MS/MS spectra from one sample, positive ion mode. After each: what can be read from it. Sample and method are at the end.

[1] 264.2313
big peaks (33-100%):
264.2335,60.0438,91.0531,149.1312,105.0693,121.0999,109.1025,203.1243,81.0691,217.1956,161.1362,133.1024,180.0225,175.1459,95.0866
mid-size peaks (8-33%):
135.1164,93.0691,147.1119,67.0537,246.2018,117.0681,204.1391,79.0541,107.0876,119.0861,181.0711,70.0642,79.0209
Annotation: Tentative composition C17H30NO+. tR 470 s.

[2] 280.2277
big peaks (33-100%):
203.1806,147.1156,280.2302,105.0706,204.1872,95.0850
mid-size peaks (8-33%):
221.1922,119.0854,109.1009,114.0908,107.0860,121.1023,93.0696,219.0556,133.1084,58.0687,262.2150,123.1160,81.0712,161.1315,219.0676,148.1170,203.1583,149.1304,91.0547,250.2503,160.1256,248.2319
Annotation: Fragments with one fitting formula: 123.1160 C9H15+, 119.0854 C9H11+, 109.1009 C8H13+, 107.0860 C8H11+, 105.0706 C8H9+, 95.0850 C7H11+, 93.0696 C7H9+, 91.0547 C7H7+. tR 471 s.

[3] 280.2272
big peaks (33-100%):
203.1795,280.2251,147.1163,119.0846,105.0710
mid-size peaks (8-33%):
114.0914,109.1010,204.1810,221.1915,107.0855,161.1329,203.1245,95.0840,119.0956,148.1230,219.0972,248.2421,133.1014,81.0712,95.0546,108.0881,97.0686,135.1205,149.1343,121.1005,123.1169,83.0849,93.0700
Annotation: Fragments with one fitting formula: 161.1329 C12H17+, 147.1163 C11H15+, 133.1014 C10H13+, 123.1169 C9H15+, 121.1005 C9H13+, 109.1010 C8H13+, 107.0855 C8H11+, 93.0700 C7H9+, 83.0849 C6H11+. tR 472 s.

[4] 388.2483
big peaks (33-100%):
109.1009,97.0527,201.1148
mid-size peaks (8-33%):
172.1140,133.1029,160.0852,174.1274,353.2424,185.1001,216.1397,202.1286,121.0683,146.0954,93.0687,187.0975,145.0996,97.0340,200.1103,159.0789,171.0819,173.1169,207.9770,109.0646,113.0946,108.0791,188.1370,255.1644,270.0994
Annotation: Composition C23H34NO4+; not identified further. tR 478 s.

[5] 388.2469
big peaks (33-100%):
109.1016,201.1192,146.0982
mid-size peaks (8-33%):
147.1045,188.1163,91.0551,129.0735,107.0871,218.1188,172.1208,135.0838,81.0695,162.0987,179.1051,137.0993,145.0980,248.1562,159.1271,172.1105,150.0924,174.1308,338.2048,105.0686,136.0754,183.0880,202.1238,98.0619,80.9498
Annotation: Tentative composition C23H34NO4+. Some main peaks are unassigned, so the spectrum may be mixed. tR 480 s.

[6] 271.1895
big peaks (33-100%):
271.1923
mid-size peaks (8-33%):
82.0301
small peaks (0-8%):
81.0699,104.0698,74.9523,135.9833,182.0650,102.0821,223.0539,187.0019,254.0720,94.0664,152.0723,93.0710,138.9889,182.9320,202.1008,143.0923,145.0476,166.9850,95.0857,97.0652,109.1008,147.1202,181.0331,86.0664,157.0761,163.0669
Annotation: Tentative composition C15H27O4+. This spectrum alone may not be enough to confirm it. tR 480 s.

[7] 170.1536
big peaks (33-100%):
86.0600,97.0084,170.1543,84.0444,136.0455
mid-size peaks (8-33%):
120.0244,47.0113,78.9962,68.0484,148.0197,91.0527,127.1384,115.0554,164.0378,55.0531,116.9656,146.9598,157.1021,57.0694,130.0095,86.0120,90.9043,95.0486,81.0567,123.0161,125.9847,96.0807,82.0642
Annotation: Composition C10H20NO+; not identified further. Some main peaks are unassigned, so the spectrum may be mixed. tR 481 s.

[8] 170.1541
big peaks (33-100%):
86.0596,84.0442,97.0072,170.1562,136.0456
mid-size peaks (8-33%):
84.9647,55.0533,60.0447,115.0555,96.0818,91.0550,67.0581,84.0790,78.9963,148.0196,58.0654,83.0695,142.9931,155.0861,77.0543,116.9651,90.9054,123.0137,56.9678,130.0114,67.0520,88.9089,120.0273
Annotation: Likely formula C10H19NO ([M+H]+, ion C10H20NO+). Some main peaks are unassigned, so the spectrum may be mixed. tR 482 s.

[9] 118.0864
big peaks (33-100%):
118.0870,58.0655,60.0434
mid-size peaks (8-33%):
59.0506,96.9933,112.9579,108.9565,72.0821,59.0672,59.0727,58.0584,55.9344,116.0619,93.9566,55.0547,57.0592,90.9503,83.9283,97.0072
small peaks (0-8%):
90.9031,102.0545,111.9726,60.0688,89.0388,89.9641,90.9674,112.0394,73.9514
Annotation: Composition C5H12NO2+; not identified further. tR 483 s.

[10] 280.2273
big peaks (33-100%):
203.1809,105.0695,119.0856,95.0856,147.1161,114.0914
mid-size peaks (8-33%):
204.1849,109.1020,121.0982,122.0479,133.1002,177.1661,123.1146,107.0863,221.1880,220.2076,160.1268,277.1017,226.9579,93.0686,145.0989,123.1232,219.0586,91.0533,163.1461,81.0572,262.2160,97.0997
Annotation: Tentative composition C17H30NO2+. This scan alone may not settle the call. tR 484 s.

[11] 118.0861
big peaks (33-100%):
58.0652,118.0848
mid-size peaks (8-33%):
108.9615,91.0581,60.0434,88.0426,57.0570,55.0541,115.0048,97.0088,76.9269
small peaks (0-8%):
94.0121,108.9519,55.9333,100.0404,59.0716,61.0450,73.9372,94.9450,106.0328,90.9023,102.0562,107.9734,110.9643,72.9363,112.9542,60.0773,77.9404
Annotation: Losses from the precursor: C2H4O2 to 58.0652. Fragments with one fitting formula: 58.0652 C3H8N+, 55.0541 C4H7+. tR 484 s.

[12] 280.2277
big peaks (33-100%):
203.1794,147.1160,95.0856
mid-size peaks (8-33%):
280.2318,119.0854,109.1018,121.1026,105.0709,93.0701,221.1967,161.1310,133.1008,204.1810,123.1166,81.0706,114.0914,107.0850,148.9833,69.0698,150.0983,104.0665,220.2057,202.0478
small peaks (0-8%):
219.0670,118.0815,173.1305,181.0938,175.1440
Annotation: Likely formula C17H29NO2 ([M+H]+, ion C17H30NO2+). Estimated probability 0.76. tR 485 s.
Annotated peaks: 220.2057: C15H26N+ loss of C2H4O2 | 203.1794: C15H23+ loss of C2H7NO2 | 147.1160: C11H15+ | 133.1008: C10H13+ | 123.1166: C9H15+ | 119.0854: C9H11+ | 114.0914: C6H12NO+ | 109.1018: C8H13+ | 107.0850: C8H11+ | 105.0709: C8H9+ | 95.0856: C7H11+ | 93.0701: C7H9+ | 81.0706: C6H9+ | 69.0698: C5H9+

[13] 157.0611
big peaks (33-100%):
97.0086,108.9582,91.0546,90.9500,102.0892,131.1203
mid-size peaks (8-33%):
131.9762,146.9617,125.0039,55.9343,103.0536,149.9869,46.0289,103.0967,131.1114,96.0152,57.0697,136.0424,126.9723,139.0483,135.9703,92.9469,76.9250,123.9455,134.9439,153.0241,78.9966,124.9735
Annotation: Fragments with one fitting formula: 103.0536 C8H7+, 91.0546 C7H7+, 57.0697 C4H9+. Often a marker: 91.0546 (benzyl or tropylium); isomers are possible. tR 485 s.

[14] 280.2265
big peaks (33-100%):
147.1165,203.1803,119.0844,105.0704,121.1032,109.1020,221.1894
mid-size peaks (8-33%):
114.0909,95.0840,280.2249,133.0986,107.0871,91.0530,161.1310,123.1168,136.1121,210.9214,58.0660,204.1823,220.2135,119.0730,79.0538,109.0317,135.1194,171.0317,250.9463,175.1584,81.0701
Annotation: Likely formula C17H29NO2 ([M+H]+, ion C17H30NO2+). Estimated probability 0.76. tR 486 s.
Annotated peaks: 280.2249: precursor | 221.1894: C15H25O+ loss of C2H5NO | 203.1803: C15H23+ loss of C2H7NO2 | 147.1165: C11H15+ | 136.1121: C9H14N+ | 123.1168: C9H15+ | 119.0730: C8H9N+• | 114.0909: C6H12NO+ | 109.1020: C8H13+ | 105.0704: C8H9+ | 81.0701: C6H9+ | 79.0538: C6H7+ | 58.0660: C3H8N+

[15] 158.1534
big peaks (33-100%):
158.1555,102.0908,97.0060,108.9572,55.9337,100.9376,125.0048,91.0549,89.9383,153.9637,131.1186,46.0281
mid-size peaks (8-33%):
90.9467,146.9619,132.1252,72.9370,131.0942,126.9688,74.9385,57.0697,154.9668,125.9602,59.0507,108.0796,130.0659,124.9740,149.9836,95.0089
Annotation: Losses from the precursor: C4H8 to 102.0908. Fragments with one fitting formula: 57.0697 C4H9+. tR 486 s.

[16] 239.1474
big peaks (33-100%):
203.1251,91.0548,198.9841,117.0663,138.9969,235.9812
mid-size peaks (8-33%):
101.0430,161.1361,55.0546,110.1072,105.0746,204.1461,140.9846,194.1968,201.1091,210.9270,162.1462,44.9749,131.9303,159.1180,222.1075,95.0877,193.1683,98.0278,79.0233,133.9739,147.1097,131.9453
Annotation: Fragments with one fitting formula: 91.0548 C7H7+, 55.0546 C4H7+. Often a marker: 91.0548 (benzyl or tropylium); isomers are possible. tR 486 s.

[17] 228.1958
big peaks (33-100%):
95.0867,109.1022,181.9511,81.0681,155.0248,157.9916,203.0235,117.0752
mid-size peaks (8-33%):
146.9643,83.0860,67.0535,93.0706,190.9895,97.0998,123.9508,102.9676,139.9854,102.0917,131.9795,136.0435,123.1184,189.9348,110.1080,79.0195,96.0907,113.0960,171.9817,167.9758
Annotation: Tentative composition C13H26NO2+. Some main peaks are unassigned, so the spectrum may be mixed. tR 487 s.

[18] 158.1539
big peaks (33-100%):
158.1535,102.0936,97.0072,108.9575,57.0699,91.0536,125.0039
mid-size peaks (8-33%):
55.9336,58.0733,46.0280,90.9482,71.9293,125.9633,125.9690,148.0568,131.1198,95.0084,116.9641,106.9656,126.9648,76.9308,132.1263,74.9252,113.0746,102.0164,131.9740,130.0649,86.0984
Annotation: Tentative composition C9H20NO+. Some main peaks are unassigned, so the spectrum may be mixed. tR 489 s.

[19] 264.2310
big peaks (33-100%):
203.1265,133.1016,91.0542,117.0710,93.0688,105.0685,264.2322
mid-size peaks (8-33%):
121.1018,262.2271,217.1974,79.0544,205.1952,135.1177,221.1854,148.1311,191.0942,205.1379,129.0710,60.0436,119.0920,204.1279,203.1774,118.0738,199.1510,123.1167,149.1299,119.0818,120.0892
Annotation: Tentative composition C17H30NO+. tR 490 s.

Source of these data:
Organism or sample type: Dictyotales
Acquired on: UHPLC-ESI-MS qTof
Study design: Metabolomic profiles of a worldwide collection of brown algae of the order Dictyotales were acquired to link chemistry to phylogeny and environment. Runs are individual algal specimens plus methanol blanks.
Preparation in this study: Algal samples extracted, analysed by UHPLC-ESI-qTOF MS/MS.
Title: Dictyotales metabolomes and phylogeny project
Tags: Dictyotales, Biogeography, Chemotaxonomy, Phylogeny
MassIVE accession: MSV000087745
